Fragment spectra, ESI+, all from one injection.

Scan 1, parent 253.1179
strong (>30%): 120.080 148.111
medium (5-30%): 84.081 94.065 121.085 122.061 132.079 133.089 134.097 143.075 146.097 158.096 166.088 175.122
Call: Ion formula probably C12H17N2O4+. Estimated probability 0.59. RT 1.0 min.
Assigned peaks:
- m/z 84.081 C5H10N+
- m/z 94.065 C6H8N+
- m/z 120.080 C8H10N+
- m/z 132.079 C9H10N+
- m/z 133.089 C9H11N+•
- m/z 134.097 C9H12N+
- m/z 148.111 C10H14N+
- m/z 158.096 C11H12N+ (CH5NO4 lost)
- m/z 175.122 C11H15N2+ (CH2O4 lost)

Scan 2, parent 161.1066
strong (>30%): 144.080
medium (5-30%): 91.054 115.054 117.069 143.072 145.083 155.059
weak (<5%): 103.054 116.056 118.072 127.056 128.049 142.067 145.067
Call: Likely Tryptamine, NCCc1c[nH]c2ccccc12 (C10H12N2, [M+H]+). Likely class: Indoles and derivatives. Estimated probability 0.83. RT 1.5 min.
Assigned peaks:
- m/z 91.054 C7H7+ (C3H6N2 lost)
- m/z 103.054 C8H7+ (C2H6N2 lost)
- m/z 115.054 C9H7+ (CH6N2 lost)
- m/z 117.069 C9H9+ (CH4N2 lost)
- m/z 143.072 C10H9N+•
- m/z 144.080 C10H10N+ (NH3 lost)
Candidates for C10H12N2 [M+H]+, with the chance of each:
- Tryptamine, NCCc1c[nH]c2ccccc12, p=83%
- something else, p=17%

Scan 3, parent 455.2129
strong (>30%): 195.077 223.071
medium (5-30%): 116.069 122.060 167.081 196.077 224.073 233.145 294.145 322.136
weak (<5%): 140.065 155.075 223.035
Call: Ion formula probably C18H32N4NaO8+. This ion alone may not settle the call. Estimated probability 0.53. RT 2.3 min.
Assigned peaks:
- m/z 122.060 C7H8NO+

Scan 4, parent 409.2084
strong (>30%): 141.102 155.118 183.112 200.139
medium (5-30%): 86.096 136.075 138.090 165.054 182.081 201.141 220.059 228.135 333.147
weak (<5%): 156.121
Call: Tentatively Asn-Leu-Tyr, CC(C)CC(NC(=O)C(N)CC(N)=O)C(=O)NC(Cc1ccc(O)cc1)C(=O)O or a related isomer (C19H28N4O6, [M+H]+). Likely class: Polypeptides. Estimated probability 0.52. RT 2.7 min.
Assigned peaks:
- m/z 86.096 C5H12N+
- m/z 136.075 C8H10NO+
- m/z 138.090 C8H12NO+
- m/z 141.102 C7H13N2O+
- m/z 155.118 C8H15N2O+
- m/z 165.054 C9H9O3+
- m/z 182.081 C9H12NO3+
- m/z 183.112 C9H15N2O2+
- m/z 200.139 C9H18N3O2+
- m/z 220.059 C11H10NO4+
Candidates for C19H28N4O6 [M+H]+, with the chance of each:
- Asn-Leu-Tyr, CC(C)CC(NC(=O)C(N)CC(N)=O)C(=O)NC(Cc1ccc(O)cc1)C(=O)O, p=42%
- Asn-Ile-Tyr, CCC(C)C(NC(=O)C(N)CC(N)=O)C(=O)NC(Cc1ccc(O)cc1)C(=O)O, p=10%
- something else, p=48%

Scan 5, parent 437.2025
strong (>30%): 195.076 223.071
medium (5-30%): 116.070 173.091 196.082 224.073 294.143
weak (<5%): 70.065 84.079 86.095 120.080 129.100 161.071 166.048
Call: Ion formula probably C20H29N4O7+. Estimated probability 0.58. RT 2.7 min.
Assigned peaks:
- m/z 70.065 C4H8N+
- m/z 86.095 C5H12N+
- m/z 116.070 C5H10NO2+
- m/z 120.080 C8H10N+
- m/z 161.071 C9H9N2O+
- m/z 166.048 C8H8NO3+
- m/z 173.091 C7H13N2O3+
- m/z 195.076 C9H11N2O3+
- m/z 223.071 C10H11N2O4+
- m/z 294.143 C14H20N3O4+

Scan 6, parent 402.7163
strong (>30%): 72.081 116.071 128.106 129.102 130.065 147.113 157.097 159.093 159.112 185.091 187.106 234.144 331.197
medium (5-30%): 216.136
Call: Small ions: 130.065 C9H8N+, 116.071 C5H10NO2+, 72.081 C4H10N+. Formula: undetermined. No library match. RT 2.8 min.

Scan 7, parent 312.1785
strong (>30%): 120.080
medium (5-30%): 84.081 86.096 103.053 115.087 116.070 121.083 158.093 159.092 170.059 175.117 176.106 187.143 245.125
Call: Small ions: 120.080 C8H10N+, 116.070 C5H10NO2+, 115.087 C5H11N2O+, 86.096 C5H12N+, 84.081 C5H10N+. Formula: undetermined. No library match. RT 2.8 min.

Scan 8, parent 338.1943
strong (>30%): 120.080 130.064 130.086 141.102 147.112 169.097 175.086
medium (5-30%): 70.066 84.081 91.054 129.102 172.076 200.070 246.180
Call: Small ions: 130.064 C9H8N+, 120.080 C8H10N+, 91.054 C7H7+, 84.081 C5H10N+, 70.066 C4H8N+. Formula: undetermined. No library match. RT 2.9 min.

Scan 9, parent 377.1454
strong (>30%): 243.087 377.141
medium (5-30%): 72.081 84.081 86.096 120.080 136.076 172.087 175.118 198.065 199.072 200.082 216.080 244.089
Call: Likely Riboflavin, Cc1cc2nc3c(=O)[nH]c(=O)nc-3n(CC(O)C(O)C(O)CO)c2cc1C (C17H20N4O6, [M+H]+). Likely class: Pteridines and derivatives. Estimated probability 0.89. RT 3.0 min.
Assigned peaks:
- m/z 72.081 C4H10N+
- m/z 84.081 C5H10N+
- m/z 86.096 C5H12N+
- m/z 120.080 C8H10N+
- m/z 136.076 C8H10NO+
- m/z 172.087 C10H10N3+
- m/z 175.118 C6H15N4O2+
- m/z 198.065 C11H8N3O+
- m/z 199.072 C8H11N2O4+
- m/z 200.082 C11H10N3O+
- m/z 216.080 C16H10N+
- m/z 377.141 C17H21N4O6+ (precursor)
Candidates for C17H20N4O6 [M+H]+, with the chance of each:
- Riboflavin, Cc1cc2nc3c(=O)[nH]c(=O)nc-3n(CC(O)C(O)C(O)CO)c2cc1C, p=89%
- something else, p=11%

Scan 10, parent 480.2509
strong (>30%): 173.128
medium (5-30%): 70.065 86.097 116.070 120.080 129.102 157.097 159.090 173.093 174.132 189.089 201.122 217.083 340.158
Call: Small ions: 116.070 C5H10NO2+, 86.097 C5H12N+, 70.065 C4H8N+. Formula: undetermined. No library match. RT 3.0 min.

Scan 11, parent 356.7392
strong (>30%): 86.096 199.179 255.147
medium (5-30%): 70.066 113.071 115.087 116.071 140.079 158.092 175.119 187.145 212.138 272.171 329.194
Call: Small ions: 116.071 C5H10NO2+, 115.087 C5H11N2O+, 113.071 C5H9N2O+, 86.096 C5H12N+, 70.066 C4H8N+. Formula: undetermined. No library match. RT 3.1 min.

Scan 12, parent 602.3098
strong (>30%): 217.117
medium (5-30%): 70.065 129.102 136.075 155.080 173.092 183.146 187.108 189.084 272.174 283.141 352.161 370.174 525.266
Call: Small ions: 70.065 C4H8N+. Formula: undetermined. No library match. RT 3.1 min.

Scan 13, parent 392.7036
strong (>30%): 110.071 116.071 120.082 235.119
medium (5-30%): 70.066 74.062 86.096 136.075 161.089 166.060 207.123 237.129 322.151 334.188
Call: Small ions: 120.082 C8H10N+, 116.071 C5H10NO2+, 86.096 C5H12N+, 70.066 C4H8N+. Formula: undetermined. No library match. RT 3.1 min.

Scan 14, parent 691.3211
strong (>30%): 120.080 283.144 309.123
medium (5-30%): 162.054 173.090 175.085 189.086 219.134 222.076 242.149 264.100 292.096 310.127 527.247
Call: Ion formula probably C33H47N4O12+. A better scan would help confirm this. Estimated probability 0.55. RT 3.2 min.
Assigned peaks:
- m/z 120.080 C8H10N+
- m/z 162.054 C9H8NO2+
- m/z 175.085 C10H11N2O+
- m/z 189.086 C7H13N2O4+
- m/z 219.134 C9H19N2O4+
- m/z 222.076 C11H12NO4+
- m/z 242.149 C11H20N3O3+
- m/z 264.100 C17H14NO2+
- m/z 283.144 C17H19N2O2+
- m/z 309.123 C18H17N2O3+

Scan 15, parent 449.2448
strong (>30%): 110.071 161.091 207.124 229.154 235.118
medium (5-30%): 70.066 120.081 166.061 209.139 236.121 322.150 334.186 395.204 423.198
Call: Reads as magnesium adduct ion (MgC17H37N4O8+). Estimated probability 0.81. RT 3.6 min.

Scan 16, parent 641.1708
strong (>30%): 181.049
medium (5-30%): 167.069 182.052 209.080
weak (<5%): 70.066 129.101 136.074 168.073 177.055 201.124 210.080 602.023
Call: Ion formula probably C28H33O17+. Estimated probability 0.67. RT 3.7 min.
Assigned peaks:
- m/z 167.069 C9H11O3+
- m/z 181.049 C9H9O4+
- m/z 209.080 C11H13O4+

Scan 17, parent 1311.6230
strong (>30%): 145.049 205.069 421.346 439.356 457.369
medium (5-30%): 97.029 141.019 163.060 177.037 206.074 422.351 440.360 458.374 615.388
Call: C61H99O30+; most likely C61H98O30 as [M+H]+. No structure assigned. Likely class: Organooxygen compounds. Estimated probability 0.89. RT 4.1 min.
Assigned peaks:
- m/z 97.029 C5H5O2+
- m/z 145.049 C6H9O4+
- m/z 163.060 C6H11O5+
- m/z 205.069 C8H13O6+
- m/z 421.346 C30H45O+
- m/z 439.356 C30H47O2+
- m/z 457.369 C30H49O3+
- m/z 458.374 C30H50O3+•
Candidates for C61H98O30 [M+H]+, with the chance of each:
- CC(=O)OCC1OC(OC2C(O)COC(OC3C(O)C(C)(C)CC4C5=CCC6C7(C)CCC(OC8OC(C(=O)O)C(O)C(O)C8OC8OC(CO)C(O)C(O)C8OC8OC(CO)C(O)C(O)C8O)C(C)(CO)C7CCC6(C)C5(C)CCC43C)C2O)C(O)C(O)C1O (in silico), p=9%
- CC(=O)OC1C(OC2OCC(O)C(OC3OC(CO)C(O)C(O)C3O)C2O)C2(C)CCC3(C)C(=CCC4C5(C)CCC(OC6OC(C(=O)O)C(O)C(O)C6OC6OC(CO)C(O)C(O)C6OC6OC(CO)C(O)C(O)C6O)C(C)(CO)C5CCC43C)C2CC1(C)C, p=7%
- something else, p=84%

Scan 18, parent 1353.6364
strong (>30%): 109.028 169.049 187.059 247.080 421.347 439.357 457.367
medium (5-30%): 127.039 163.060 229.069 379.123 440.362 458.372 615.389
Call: Ion formula probably C63H101O31+. Likely class: Organooxygen compounds. Estimated probability 0.89. RT 4.4 min.
Assigned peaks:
- m/z 109.028 C6H5O2+
- m/z 127.039 C6H7O3+
- m/z 163.060 C6H11O5+
- m/z 169.049 C8H9O4+
- m/z 187.059 C8H11O5+
- m/z 229.069 C10H13O6+
- m/z 247.080 C10H15O7+
- m/z 379.123 C15H23O11+
- m/z 421.347 C30H45O+
- m/z 439.357 C30H47O2+
- m/z 457.367 C30H49O3+

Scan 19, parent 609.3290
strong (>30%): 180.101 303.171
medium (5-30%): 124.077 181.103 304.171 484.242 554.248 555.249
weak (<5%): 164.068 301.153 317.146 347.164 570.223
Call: C33H45N4O7+; most likely C33H44N4O7 as [M+H]+. No structure assigned. Likely class: Tetrapyrroles and derivatives. Estimated probability 0.86. RT 4.5 min.
Assigned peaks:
- m/z 180.101 C10H14NO2+
- m/z 304.171 C21H22NO+
- m/z 347.164 C23H23O3+
- m/z 484.242 C26H34N3O6+
Candidates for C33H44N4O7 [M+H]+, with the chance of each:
- CCC1=C(C)C(Cc2[nH]c(Cc3[nH]c(CC4NC(=O)C(C)=C4CCO)c(C)c3CCC(=O)O)c(CCC(=O)O)c2C)NC1=O, p=30%
- CC=C1C(=O)NC(Cc2[nH]c(Cc3[nH]c(=CC4NC(=O)C(C)C4CC)c(=CO)c3CCC(=O)O)c(CCC(=O)O)c2C)C1C, p=4%
- CCC1C(=O)NC(Cc2[nH]c(Cc3[nH]c(C=C4NC(=O)C(C)C4CC)c(C)c3CCC(=O)O)c(CCC(=O)O)c2C)C1=CO, p=4%
- something else, p=62%

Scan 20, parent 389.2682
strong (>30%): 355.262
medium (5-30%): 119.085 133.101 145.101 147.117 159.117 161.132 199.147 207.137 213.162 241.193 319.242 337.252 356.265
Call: Composition C24H37O4+; not identified further. RT 4.6 min.

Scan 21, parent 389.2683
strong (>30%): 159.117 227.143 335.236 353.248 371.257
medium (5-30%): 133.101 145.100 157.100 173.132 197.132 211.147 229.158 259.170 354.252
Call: Tentatively 7-Ketodeoxycholic acid, CC(CCC(=O)O)C1CCC2C3C(=O)CC4CC(O)CCC4(C)C3CC(O)C12C (C24H38O5, [M+H-H2O]+). Likely class: Steroids and steroid derivatives. Estimated probability 0.67. RT 4.7 min.
Assigned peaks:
- m/z 133.101 C10H13+
- m/z 145.100 C11H13+
- m/z 157.100 C12H13+
- m/z 159.117 C12H15+
- m/z 173.132 C13H17+
- m/z 197.132 C15H17+
- m/z 211.147 C16H19+
- m/z 227.143 C16H19O+
- m/z 229.158 C16H21O+
- m/z 259.170 C17H23O2+
- m/z 335.236 C24H31O+ (3 H2O lost)
- m/z 353.248 C24H33O2+ (2 H2O lost)
- m/z 371.257 C24H35O3+ (H2O lost)
Candidates, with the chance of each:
- 7-Ketodeoxycholic acid, CC(CCC(=O)O)C1CCC2C3C(=O)CC4CC(O)CCC4(C)C3CC(O)C12C as [M+H-H2O]+, p=67%
- CC(CCC(=O)O)C1CCC2C3=CCC4CC(O)CCC4(C)C3=CC(O)C21C as [M+H]+, p=4%
- something else, p=29%

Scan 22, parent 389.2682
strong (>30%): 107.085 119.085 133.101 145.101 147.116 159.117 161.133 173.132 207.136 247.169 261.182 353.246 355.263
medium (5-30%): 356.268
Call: Composition C24H37O4+; not identified further. Likely class: Steroids and steroid derivatives. Estimated probability 1.00. RT 4.7 min.
Assigned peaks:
- m/z 107.085 C8H11+
- m/z 119.085 C9H11+
- m/z 133.101 C10H13+
- m/z 145.101 C11H13+
- m/z 147.116 C11H15+
- m/z 159.117 C12H15+
- m/z 161.133 C12H17+
- m/z 173.132 C13H17+
- m/z 207.136 C13H19O2+
- m/z 247.169 C16H23O2+
- m/z 261.182 C17H25O2+
- m/z 353.246 C24H33O2+ (2 H2O lost)

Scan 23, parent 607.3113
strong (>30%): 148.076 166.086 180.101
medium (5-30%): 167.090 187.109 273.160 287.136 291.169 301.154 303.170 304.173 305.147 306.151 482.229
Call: Ion formula probably C33H43N4O7+. Estimated probability 0.88. RT 4.9 min.
Assigned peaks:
- m/z 148.076 C9H10NO+
- m/z 166.086 C9H12NO2+
- m/z 180.101 C10H14NO2+
- m/z 273.160 C16H21N2O2+
- m/z 291.169 C16H23N2O3+
- m/z 301.154 C17H21N2O3+
- m/z 303.170 C17H23N2O3+

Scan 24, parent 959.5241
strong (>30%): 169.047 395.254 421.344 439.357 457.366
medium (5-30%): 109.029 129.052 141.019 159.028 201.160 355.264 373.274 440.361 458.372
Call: C48H79O19+; most likely C48H78O19 as [M+H]+. No structure assigned. Estimated probability 0.88. RT 5.0 min.
Assigned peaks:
- m/z 109.029 C6H5O2+
- m/z 159.028 C6H7O5+
- m/z 355.264 C24H35O2+
- m/z 373.274 C24H37O3+
- m/z 395.254 C26H35O3+
- m/z 421.344 C30H45O+
- m/z 439.357 C30H47O2+
- m/z 457.366 C30H49O3+
Candidates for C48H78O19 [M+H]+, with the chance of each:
- CC1OC(OC2C(OC3C(OC4CCC5(C)C(CCC6(C)C5CC=C5C7CC(C)(CO)CC(O)C7(C)CCC56C)C4(C)CO)OC(C(=O)O)C(O)C3O)OC(CO)C(O)C2O)C(O)C(O)C1O, p=15%
- soyasaponin A3, CC1OC(OC2C(OC3C(OC4CCC5(C)C(CCC6(C)C5CC=C5C7CC(C)(C)C(O)C(O)C7(C)CCC56C)C4(C)CO)OC(C(=O)O)C(O)C3O)OC(CO)C(O)C2O)C(O)C(O)C1O, p=8%
- something else, p=77%

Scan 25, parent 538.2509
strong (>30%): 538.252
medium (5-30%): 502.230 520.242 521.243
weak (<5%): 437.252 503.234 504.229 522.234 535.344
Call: Mass differences fit H2O to 520.242, 2 H2O to 502.230. Formula: undetermined. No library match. RT 5.1 min.

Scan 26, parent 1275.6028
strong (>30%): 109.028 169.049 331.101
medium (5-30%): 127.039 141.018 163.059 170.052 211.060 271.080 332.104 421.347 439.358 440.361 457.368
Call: Likely Soyasaponin Af, CC(=O)OCC1OC(OC2C(O)COC(OC3C(O)C(C)(C)CC4C5=CCC6C7(C)CCC(OC8OC(C(=O)O)C(O)C(O)C8OC8OC(CO)C(O)C(O)C8O)C(C)(CO)C7CCC6(C)C5(C)CCC43C)C2O)C(OC(C)=O)C(OC(C)=O)C1OC(C)=O or a close isomer (C61H94O28, [M+H]+). Likely class: Organooxygen compounds. Estimated probability 0.78. RT 5.1 min.
Assigned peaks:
- m/z 109.028 C6H5O2+
- m/z 127.039 C6H7O3+
- m/z 141.018 C6H5O4+
- m/z 163.059 C6H11O5+
- m/z 169.049 C8H9O4+
- m/z 211.060 C10H11O5+
- m/z 271.080 C12H15O7+
- m/z 331.101 C14H19O9+
- m/z 421.347 C30H45O+
- m/z 439.358 C30H47O2+
- m/z 457.368 C30H49O3+
Candidates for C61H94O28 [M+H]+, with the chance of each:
- Soyasaponin Af, CC(=O)OCC1OC(OC2C(O)COC(OC3C(O)C(C)(C)CC4C5=CCC6C7(C)CCC(OC8OC(C(=O)O)C(O)C(O)C8OC8OC(CO)C(O)C(O)C8O)C(C)(CO)C7CCC6(C)C5(C)CCC43C)C2O)C(OC(C)=O)C(OC(C)=O)C1OC(C)=O, p=78%
- something else, p=22%

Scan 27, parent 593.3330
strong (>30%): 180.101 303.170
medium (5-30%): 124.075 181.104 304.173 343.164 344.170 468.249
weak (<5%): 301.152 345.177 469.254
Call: Tentatively Urobilinogen, CCC1=C(C)C(Cc2[nH]c(Cc3[nH]c(CC4NC(=O)C(C)=C4CC)c(C)c3CCC(=O)O)c(CCC(=O)O)c2C)NC1=O (C33H44N4O6, [M+H]+). Likely class: Tetrapyrroles and derivatives. Estimated probability 0.65. RT 5.4 min.
Assigned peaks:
- m/z 124.075 C7H10NO+
- m/z 180.101 C10H14NO2+
- m/z 303.170 C17H23N2O3+
- m/z 343.164 C19H23N2O4+
Candidates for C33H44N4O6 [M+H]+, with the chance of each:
- Urobilinogen, CCC1=C(C)C(Cc2[nH]c(Cc3[nH]c(CC4NC(=O)C(C)=C4CC)c(C)c3CCC(=O)O)c(CCC(=O)O)c2C)NC1=O, p=65%
- CCC1=C(C)C(Cc2[nH]c(Cc3[nH]c(CC4NC(=O)C(CC)=C4C)c(C)c3CCC(=O)O)c(CCC(=O)O)c2C)NC1=O, p=6%
- something else, p=29%

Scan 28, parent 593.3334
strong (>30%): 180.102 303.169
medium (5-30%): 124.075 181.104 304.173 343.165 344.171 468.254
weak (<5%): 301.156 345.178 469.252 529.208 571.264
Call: Tentatively Urobilinogen, CCC1=C(C)C(Cc2[nH]c(Cc3[nH]c(CC4NC(=O)C(C)=C4CC)c(C)c3CCC(=O)O)c(CCC(=O)O)c2C)NC1=O (C33H44N4O6, [M+H]+). Likely class: Tetrapyrroles and derivatives. Estimated probability 0.64. RT 5.4 min.
Assigned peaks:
- m/z 124.075 C7H10NO+
- m/z 180.102 C10H14NO2+
- m/z 303.169 C17H23N2O3+
- m/z 343.165 C19H23N2O4+
- m/z 344.171 C19H24N2O4+•
- m/z 468.254 C31H34NO3+
Candidates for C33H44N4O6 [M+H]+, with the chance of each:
- Urobilinogen, CCC1=C(C)C(Cc2[nH]c(Cc3[nH]c(CC4NC(=O)C(C)=C4CC)c(C)c3CCC(=O)O)c(CCC(=O)O)c2C)NC1=O, p=64%
- CCC1=C(C)C(Cc2[nH]c(Cc3[nH]c(CC4NC(=O)C(CC)=C4C)c(C)c3CCC(=O)O)c(CCC(=O)O)c2C)NC1=O, p=6%
- something else, p=30%

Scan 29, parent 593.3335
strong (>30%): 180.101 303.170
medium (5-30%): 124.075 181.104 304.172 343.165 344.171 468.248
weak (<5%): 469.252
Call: Tentatively Urobilinogen, CCC1=C(C)C(Cc2[nH]c(Cc3[nH]c(CC4NC(=O)C(C)=C4CC)c(C)c3CCC(=O)O)c(CCC(=O)O)c2C)NC1=O (C33H44N4O6, [M+H]+). Likely class: Tetrapyrroles and derivatives. Estimated probability 0.65. RT 5.4 min.
Assigned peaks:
- m/z 124.075 C7H10NO+
- m/z 180.101 C10H14NO2+
- m/z 303.170 C17H23N2O3+
- m/z 343.165 C19H23N2O4+
Candidates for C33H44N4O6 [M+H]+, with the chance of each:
- Urobilinogen, CCC1=C(C)C(Cc2[nH]c(Cc3[nH]c(CC4NC(=O)C(C)=C4CC)c(C)c3CCC(=O)O)c(CCC(=O)O)c2C)NC1=O, p=65%
- CCC1=C(C)C(Cc2[nH]c(Cc3[nH]c(CC4NC(=O)C(CC)=C4C)c(C)c3CCC(=O)O)c(CCC(=O)O)c2C)NC1=O, p=6%
- something else, p=29%

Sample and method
Organism or sample type: Acinonyx jubatus
Instrument: maXis
Study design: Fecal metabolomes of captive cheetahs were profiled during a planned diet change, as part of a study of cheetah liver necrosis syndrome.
Treatment: diet transition phase 3
Extract: 50% methanol
Material: feces
Method: C18 UHPLC, maXis Q-TOF, positive mode
Dataset: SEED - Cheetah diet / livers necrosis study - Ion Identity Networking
